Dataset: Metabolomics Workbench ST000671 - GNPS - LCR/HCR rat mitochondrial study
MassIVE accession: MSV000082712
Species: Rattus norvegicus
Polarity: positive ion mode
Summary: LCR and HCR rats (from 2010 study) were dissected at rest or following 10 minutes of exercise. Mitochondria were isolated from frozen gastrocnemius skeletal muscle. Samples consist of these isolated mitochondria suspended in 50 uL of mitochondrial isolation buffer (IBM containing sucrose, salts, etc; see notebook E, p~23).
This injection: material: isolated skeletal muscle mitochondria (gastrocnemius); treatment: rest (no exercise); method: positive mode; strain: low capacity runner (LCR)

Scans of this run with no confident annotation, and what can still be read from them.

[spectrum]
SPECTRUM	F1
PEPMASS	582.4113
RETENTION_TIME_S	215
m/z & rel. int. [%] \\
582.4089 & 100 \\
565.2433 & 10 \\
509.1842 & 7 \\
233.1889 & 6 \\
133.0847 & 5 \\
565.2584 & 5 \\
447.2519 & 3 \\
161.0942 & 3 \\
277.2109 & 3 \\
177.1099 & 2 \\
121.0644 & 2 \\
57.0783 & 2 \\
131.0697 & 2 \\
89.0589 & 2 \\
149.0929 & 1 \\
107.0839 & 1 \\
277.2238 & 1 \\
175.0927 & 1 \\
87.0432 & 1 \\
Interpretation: Fragments with one fitting formula: 89.0589 C4H9O2+, 87.0432 C4H7O2+. Commonly read as 89.0589 (polyethylene glycol unit), though other structures fit.

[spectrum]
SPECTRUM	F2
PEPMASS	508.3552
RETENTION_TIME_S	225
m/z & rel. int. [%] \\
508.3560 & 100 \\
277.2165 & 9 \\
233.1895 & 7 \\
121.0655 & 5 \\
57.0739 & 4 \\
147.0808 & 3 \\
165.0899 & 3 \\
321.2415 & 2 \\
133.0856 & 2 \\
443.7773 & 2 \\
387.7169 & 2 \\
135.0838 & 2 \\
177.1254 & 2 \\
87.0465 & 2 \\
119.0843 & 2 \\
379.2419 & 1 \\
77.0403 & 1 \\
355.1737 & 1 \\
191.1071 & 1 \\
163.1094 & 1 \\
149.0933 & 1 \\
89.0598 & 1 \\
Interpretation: Fragments with one fitting formula: 121.0655 C8H9O+, 89.0598 C4H9O2+.

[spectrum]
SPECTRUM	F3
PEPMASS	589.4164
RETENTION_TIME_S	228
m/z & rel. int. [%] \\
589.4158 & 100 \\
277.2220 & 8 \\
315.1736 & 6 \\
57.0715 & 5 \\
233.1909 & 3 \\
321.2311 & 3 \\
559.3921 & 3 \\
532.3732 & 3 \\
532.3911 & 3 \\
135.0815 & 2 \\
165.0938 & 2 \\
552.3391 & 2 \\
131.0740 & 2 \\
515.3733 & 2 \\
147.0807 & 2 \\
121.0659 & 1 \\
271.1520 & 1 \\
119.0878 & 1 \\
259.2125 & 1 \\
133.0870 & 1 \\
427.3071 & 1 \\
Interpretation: Fragments with one fitting formula: 135.0815 C9H11O+, 121.0659 C8H9O+.

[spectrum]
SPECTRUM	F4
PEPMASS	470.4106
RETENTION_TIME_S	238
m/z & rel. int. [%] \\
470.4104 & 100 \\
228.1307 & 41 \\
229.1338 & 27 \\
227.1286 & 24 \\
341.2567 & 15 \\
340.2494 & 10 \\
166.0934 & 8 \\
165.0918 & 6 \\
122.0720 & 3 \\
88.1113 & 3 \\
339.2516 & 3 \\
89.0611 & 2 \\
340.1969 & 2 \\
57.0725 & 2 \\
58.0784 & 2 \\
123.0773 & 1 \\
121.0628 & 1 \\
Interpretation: Best ion formula, uncertain: C28H54NO4+. What was isolated is the M+2 isotope of that ion.

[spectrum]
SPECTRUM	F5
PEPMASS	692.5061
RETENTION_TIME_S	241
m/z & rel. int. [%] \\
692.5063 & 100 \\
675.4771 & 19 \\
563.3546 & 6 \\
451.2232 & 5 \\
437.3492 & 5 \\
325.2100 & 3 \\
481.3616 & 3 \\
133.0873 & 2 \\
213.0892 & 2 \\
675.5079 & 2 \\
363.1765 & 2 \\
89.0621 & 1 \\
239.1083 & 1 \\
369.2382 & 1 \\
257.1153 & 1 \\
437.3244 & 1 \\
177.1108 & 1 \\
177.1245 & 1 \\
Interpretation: Formula candidates: C38H71NNaO8+ (85% of fragment height).

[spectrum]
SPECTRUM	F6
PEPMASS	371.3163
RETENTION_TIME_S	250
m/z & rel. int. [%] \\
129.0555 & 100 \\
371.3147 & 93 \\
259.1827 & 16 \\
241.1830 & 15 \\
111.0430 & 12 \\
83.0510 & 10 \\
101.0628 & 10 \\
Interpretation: Tentatively Di(2-ethylhexyl) adipate, CCCCC(CC)COC(=O)CCCCC(=O)OCC(CC)CCCC (C22H42O4, [M+H]+). Class: Fatty Acyls. (p = 0.54).
Peaks:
111.0430: C6H7O2+
129.0555: C6H9O3+
371.3147: C22H43O4+ precursor
Candidates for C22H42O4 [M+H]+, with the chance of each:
Di(2-ethylhexyl) adipate, CCCCC(CC)COC(=O)CCCCC(=O)OCC(CC)CCCC, p=0.54
Dioctyl adipate, CCCCCCCCOC(=O)CCCCC(=O)OCCCCCCCC, p=0.12
bis(6-methylheptyl) hexanedioate, CC(C)CCCCCOC(=O)CCCCC(=O)OCCCCCC(C)C, p=0.04
none of these, p=0.30

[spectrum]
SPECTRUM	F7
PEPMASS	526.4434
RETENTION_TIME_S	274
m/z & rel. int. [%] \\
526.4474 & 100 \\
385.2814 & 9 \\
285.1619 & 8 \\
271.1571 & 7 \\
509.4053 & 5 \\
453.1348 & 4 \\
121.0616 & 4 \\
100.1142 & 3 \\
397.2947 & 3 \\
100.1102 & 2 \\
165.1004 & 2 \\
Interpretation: Formula candidates: C31H60NO5+ (65% of fragment height).

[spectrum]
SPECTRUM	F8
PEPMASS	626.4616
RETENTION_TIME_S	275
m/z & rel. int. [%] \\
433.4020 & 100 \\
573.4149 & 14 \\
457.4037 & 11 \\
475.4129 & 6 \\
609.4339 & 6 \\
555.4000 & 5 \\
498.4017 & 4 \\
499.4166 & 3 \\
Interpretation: Likely formula C35H60O8 ([M+NH4]+, ion C35H64NO8+). (p = 0.81).
Peaks:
433.4020: C29H53O2+
457.4037: C31H53O2+
475.4129: C31H55O3+
573.4149: C35H57O6+
609.4339: C35H61O8+
Candidates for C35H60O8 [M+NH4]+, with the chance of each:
CCCCCCCCCCCCCCCCCCCCCCCc1cc(O)cc(OC2OC(C(=O)O)C(O)C(O)C2O)c1 (in silico), p=0.14
CCCCCCCCCCCCCCCCCCCCCc1cc(OC)c(C)c(OC2OC(C(=O)O)C(O)C(O)C2O)c1 (in silico), p=0.03
none of these, p=0.83

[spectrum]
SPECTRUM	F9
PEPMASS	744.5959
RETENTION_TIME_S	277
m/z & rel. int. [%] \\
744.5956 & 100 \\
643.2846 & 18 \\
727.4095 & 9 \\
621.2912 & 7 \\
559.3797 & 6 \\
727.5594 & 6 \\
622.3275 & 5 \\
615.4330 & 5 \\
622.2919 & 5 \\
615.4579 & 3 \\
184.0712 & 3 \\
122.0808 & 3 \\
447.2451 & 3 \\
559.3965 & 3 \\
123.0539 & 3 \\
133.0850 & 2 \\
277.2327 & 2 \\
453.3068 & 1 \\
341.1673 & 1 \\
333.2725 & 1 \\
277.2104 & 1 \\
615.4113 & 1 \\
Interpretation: Fragments with one fitting formula: 122.0808 C4H12NO3+.

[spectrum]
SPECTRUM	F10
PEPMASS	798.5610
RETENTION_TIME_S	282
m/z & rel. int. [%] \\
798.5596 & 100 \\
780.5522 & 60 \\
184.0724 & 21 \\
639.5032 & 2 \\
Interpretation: Likely formula C44H80NO9P ([M+H]+, ion C44H81NO9P+). Class: Glycerophospholipids. (p = 0.88).
Peaks:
184.0724: C5H15NO4P+
780.5522: C44H79NO8P+
798.5596: C44H81NO9P+ precursor

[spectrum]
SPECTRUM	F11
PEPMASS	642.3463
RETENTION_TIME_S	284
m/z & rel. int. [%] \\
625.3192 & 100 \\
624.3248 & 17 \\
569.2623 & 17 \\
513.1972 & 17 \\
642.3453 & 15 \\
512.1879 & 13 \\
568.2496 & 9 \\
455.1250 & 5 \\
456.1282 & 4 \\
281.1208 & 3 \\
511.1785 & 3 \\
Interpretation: Losses from the precursor: NH3 to 625.3192. Formula candidates: C32H52NO12+ (76% of fragment height).

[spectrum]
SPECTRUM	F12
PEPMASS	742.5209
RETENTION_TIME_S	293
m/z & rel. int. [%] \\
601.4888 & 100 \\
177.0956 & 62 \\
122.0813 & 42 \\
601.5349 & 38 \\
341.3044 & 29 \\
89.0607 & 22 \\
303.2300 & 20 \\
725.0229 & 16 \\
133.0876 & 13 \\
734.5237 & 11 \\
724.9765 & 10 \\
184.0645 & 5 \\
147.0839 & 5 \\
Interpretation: Fragments with one fitting formula: 122.0813 C4H12NO3+, 89.0607 C4H9O2+. Commonly read as 89.0607 (polyethylene glycol unit), though other structures fit.

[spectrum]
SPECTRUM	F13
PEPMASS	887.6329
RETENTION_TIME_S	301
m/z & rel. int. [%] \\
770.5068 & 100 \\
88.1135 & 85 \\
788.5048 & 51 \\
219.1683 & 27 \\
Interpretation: Best ion formula, uncertain: C54H88NaO8+. Another ion of the same compound would help confirm this.

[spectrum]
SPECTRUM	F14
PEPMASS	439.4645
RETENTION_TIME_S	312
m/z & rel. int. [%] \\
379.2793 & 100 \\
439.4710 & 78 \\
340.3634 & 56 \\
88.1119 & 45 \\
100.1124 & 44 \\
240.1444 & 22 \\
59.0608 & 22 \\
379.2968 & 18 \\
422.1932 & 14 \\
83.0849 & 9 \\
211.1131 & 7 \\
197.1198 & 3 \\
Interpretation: Fragments with one fitting formula: 100.1124 C6H14N+, 88.1119 C5H14N+, 83.0849 C6H11+, 59.0608 C2H7N2+.

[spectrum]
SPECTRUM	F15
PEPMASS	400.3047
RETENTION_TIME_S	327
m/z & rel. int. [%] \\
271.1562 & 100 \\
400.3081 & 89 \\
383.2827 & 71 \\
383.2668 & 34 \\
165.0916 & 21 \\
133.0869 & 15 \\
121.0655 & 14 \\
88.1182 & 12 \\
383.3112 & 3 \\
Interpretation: Ion formula C22H42NO5+; adduct and structure open. A better scan would help confirm this.
